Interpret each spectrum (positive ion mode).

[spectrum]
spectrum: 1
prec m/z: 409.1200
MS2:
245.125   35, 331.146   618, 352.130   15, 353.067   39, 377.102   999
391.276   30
Likely metal adduct ion. A better scan would help confirm this. Observed at 4.2 min.

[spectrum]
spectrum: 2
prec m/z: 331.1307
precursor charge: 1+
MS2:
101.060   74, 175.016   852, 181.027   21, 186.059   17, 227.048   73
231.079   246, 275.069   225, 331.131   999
Ion formula probably C15H24O6P+. Observed at 4.2 min.
Peak formulas, by exact mass: 101.060 C5H9O2+; 175.016 C6H8O4P+; 227.048 C10H12O4P+; 231.079 C10H16O4P+; 275.069 C11H16O6P+ (loss of C4H8); 331.131 C15H24O6P+ (precursor)
Ranked candidates for C15H23O6P [M+H]+: CCCCOP(=O)(OCC1(CO)COC1)Oc1ccccc1 (in silico), p=15%; something else, p=85%

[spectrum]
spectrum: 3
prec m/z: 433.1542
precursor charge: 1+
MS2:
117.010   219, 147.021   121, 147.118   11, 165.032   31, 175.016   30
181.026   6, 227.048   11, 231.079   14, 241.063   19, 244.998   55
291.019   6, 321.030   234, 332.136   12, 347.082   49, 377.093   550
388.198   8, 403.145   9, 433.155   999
Ion formula probably C19H31O7P2+. Observed at 4.2 min.
Peak formulas, by exact mass: 147.021 C5H8O3P+; 165.032 C5H10O4P+; 175.016 C6H8O4P+; 244.998 C5H11O7P2+; 321.030 C11H15O7P2+; 347.082 C14H21O6P2+ (loss of C5H10O); 377.093 C15H23O7P2+ (loss of C4H8); 433.155 C19H31O7P2+ (precursor)
Ranked candidates for C19H30O7P2 [M+H]+: CC(C)(C)c1ccc(OP2(=O)OCC3(COP(=O)(O)C3)CO2)c(C(C)(C)C)c1 (in silico), p=16%; something else, p=84%

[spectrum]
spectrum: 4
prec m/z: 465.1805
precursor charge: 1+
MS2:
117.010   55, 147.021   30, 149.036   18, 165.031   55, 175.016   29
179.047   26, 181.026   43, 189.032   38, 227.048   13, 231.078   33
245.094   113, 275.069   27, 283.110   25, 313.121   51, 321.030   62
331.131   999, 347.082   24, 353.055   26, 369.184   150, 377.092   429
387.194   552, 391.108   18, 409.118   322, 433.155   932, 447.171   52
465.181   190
Ranked ion formulas (unconfirmed): C20H35O8P2+ (100% of fragment height). The first would be C20H34O8P2 as [M+H]+. If C20H35O8P2+: fragment formulas: 447.171 C20H33O7P2+, 433.155 C19H31O7P2+, 409.118 C16H27O8P2+, 377.092 C15H23O7P2+, 369.184 C19H30O5P+, 321.030 C11H15O7P2+, 313.121 C15H22O5P+, 245.094 C11H18O4P+, 181.026 C5H10O5P+, 165.031 C5H10O4P+. Mass differences fit CH4O to 433.155, C4H8 to 409.118. Observed at 4.2 min.

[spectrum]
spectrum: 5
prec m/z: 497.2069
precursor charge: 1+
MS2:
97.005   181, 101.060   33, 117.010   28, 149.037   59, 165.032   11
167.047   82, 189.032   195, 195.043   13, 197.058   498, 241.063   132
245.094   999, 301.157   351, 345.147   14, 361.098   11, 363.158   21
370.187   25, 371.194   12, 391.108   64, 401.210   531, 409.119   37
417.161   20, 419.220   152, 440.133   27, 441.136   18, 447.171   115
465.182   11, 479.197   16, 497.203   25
Ion formula probably C21H39O9P2+. Observed at 4.2 min.
Peak formulas, by exact mass: 97.005 CH6O3P+; 149.037 C5H10O3P+; 167.047 C5H12O4P+; 189.032 C7H10O4P+; 197.058 C6H14O5P+; 241.063 C11H14O4P+; 245.094 C11H18O4P+; 301.157 C15H26O4P+; 401.210 C20H34O6P+ (loss of CH5O3P); 447.171 C20H33O7P2+ (loss of CH6O2); 497.203 C21H39O9P2+ (precursor)

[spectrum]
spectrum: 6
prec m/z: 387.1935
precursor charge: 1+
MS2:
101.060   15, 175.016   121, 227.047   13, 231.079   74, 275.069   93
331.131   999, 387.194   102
Ranked ion formulas (unconfirmed): C19H32O6P+ (100% of fragment height); C24H28NaO3+ (100% of fragment height). If C19H32O6P+: main product ions: 331.131 C15H24O6P+, 275.069 C11H16O6P+, 231.079 C10H16O4P+, 175.016 C6H8O4P+. Mass differences fit C4H8 to 331.131. Observed at 4.3 min.

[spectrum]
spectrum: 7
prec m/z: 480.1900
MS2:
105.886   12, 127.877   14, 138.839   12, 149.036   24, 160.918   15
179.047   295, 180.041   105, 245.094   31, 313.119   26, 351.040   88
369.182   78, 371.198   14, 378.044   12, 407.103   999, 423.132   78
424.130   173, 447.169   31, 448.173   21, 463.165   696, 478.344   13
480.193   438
Ranked ion formulas (unconfirmed): C27H27N3NaO4+ (78% of fragment height); C23H31ClN3O6+ (78% of fragment height). Observed at 4.3 min.

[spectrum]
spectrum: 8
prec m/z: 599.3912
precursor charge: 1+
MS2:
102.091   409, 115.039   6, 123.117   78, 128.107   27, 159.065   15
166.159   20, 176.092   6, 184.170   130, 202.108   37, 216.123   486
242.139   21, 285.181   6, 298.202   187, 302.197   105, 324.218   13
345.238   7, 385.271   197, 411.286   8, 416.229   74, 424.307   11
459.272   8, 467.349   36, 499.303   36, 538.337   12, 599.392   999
Ranked ion formulas (unconfirmed): C31H55N2O9+ (100% of fragment height). If C31H55N2O9+: main product ions: 499.303 C25H43N2O8+, 467.349 C26H47N2O5+, 416.229 C20H34NO8+, 385.271 C20H37N2O5+, 302.197 C15H28NO5+, 298.202 C16H28NO4+, 242.139 C12H20NO4+, 216.123 C10H18NO4+, 202.108 C9H16NO4+, 184.170 C11H22NO+, 166.159 C11H20N+, 128.107 C7H14NO+, 123.117 C9H15+, 102.091 C5H12NO+. Observed at 4.4 min.

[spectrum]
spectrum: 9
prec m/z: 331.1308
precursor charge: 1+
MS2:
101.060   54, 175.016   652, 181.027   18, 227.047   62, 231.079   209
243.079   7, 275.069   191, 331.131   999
Ion formula probably C15H24O6P+. Observed at 4.4 min.
Peak formulas, by exact mass: 101.060 C5H9O2+; 175.016 C6H8O4P+; 227.047 C10H12O4P+; 231.079 C10H16O4P+; 275.069 C11H16O6P+ (loss of C4H8); 331.131 C15H24O6P+ (precursor)
Ranked candidates for C15H23O6P [M+H]+: CCCCOP(=O)(OCC1(CO)COC1)Oc1ccccc1 (in silico), p=15%; something else, p=85%

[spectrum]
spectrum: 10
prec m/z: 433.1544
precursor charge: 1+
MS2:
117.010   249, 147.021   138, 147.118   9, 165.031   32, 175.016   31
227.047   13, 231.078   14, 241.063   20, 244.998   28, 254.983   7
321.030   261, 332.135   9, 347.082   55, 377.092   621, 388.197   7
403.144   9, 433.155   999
Ion formula probably C19H31O7P2+. Observed at 4.4 min.
Peak formulas, by exact mass: 147.021 C5H8O3P+; 165.031 C5H10O4P+; 175.016 C6H8O4P+; 244.998 C5H11O7P2+; 321.030 C11H15O7P2+; 347.082 C14H21O6P2+ (loss of C5H10O); 377.092 C15H23O7P2+ (loss of C4H8); 433.155 C19H31O7P2+ (precursor)
Ranked candidates for C19H30O7P2 [M+H]+: CC(C)(C)c1ccc(OP2(=O)OCC3(COP(=O)(O)C3)CO2)c(C(C)(C)C)c1 (in silico), p=16%; something else, p=84%

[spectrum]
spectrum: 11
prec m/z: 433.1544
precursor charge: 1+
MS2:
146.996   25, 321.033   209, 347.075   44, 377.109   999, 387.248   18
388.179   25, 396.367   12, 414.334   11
Ranked ion formulas (unconfirmed): C28H21N2O3+ (52% of fragment height). Observed at 4.4 min.

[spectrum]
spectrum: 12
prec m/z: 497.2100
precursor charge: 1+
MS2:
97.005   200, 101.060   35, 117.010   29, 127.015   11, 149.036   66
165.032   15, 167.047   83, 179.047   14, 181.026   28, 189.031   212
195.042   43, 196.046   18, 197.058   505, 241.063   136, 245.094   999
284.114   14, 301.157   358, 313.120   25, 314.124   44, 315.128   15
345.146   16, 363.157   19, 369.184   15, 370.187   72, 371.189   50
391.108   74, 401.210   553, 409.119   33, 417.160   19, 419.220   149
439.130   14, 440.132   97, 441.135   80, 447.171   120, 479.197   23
Ion formula probably C21H39O9P2+. Observed at 4.4 min.
Peak formulas, by exact mass: 97.005 CH6O3P+; 149.036 C5H10O3P+; 167.047 C5H12O4P+; 189.031 C7H10O4P+; 195.042 C6H12O5P+; 197.058 C6H14O5P+; 241.063 C11H14O4P+; 245.094 C11H18O4P+; 301.157 C15H26O4P+; 371.189 C19H33O3P2+; 401.210 C20H34O6P+ (loss of CH5O3P); 447.171 C20H33O7P2+ (loss of CH6O2)

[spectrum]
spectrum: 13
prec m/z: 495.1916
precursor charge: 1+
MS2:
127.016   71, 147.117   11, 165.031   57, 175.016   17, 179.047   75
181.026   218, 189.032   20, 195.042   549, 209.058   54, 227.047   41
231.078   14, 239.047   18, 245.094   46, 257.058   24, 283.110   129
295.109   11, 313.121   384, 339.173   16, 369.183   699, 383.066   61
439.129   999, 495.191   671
Ranked ion formulas (unconfirmed): C21H37O9P2+ (100% of fragment height). The first would be C21H36O9P2 as [M+H]+. If C21H37O9P2+: main product ions: 439.129 C17H29O9P2+, 383.066 C13H21O9P2+, 369.183 C19H30O5P+, 313.121 C15H22O5P+, 283.110 C14H20O4P+, 245.094 C11H18O4P+, 227.047 C10H12O4P+, 209.058 C7H14O5P+, 195.042 C6H12O5P+, 181.026 C5H10O5P+, 179.047 C6H12O4P+, 165.031 C5H10O4P+, 127.016 C2H8O4P+. Mass differences fit C4H8 to 439.129. Observed at 4.5 min.

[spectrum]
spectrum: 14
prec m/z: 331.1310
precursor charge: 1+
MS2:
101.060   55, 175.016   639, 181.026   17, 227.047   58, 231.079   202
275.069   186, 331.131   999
Ion formula probably C15H24O6P+. Observed at 4.5 min.
Peak formulas, by exact mass: 101.060 C5H9O2+; 175.016 C6H8O4P+; 227.047 C10H12O4P+; 231.079 C10H16O4P+; 275.069 C11H16O6P+ (loss of C4H8); 331.131 C15H24O6P+ (precursor)
Ranked candidates for C15H23O6P [M+H]+: CCCCOP(=O)(OCC1(CO)COC1)Oc1ccccc1 (in silico), p=15%; something else, p=85%

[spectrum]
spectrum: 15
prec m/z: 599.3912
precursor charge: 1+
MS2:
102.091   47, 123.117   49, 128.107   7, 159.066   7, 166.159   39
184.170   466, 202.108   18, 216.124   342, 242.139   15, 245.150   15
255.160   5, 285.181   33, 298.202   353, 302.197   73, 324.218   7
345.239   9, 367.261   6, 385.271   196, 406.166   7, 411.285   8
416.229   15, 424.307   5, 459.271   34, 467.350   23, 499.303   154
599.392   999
Ranked ion formulas (unconfirmed): C31H55N2O9+ (100% of fragment height). If C31H55N2O9+: fragment formulas: 499.303 C25H43N2O8+, 467.350 C26H47N2O5+, 459.271 C22H39N2O8+, 385.271 C20H37N2O5+, 302.197 C15H28NO5+, 298.202 C16H28NO4+, 285.181 C14H25N2O4+, 216.124 C10H18NO4+, 184.170 C11H22NO+, 166.159 C11H20N+, 123.117 C9H15+, 102.091 C5H12NO+. Observed at 4.5 min.

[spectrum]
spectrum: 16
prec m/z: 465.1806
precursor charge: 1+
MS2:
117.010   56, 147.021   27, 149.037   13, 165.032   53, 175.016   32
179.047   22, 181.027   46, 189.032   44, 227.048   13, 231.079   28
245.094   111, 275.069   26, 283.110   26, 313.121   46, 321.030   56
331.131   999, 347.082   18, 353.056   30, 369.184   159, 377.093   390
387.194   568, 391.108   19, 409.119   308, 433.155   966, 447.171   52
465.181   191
Ranked ion formulas (unconfirmed): C20H35O8P2+ (100% of fragment height). The first would be C20H34O8P2 as [M+H]+. If C20H35O8P2+: peaks explained: 447.171 C20H33O7P2+, 433.155 C19H31O7P2+, 409.119 C16H27O8P2+, 377.093 C15H23O7P2+, 369.184 C19H30O5P+, 321.030 C11H15O7P2+, 313.121 C15H22O5P+, 245.094 C11H18O4P+, 189.032 C7H10O4P+, 181.027 C5H10O5P+, 165.032 C5H10O4P+. Mass differences fit CH4O to 433.155, C4H8 to 409.119. Observed at 4.5 min.

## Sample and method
Acquired on: LTQ Velos ETD
Sample: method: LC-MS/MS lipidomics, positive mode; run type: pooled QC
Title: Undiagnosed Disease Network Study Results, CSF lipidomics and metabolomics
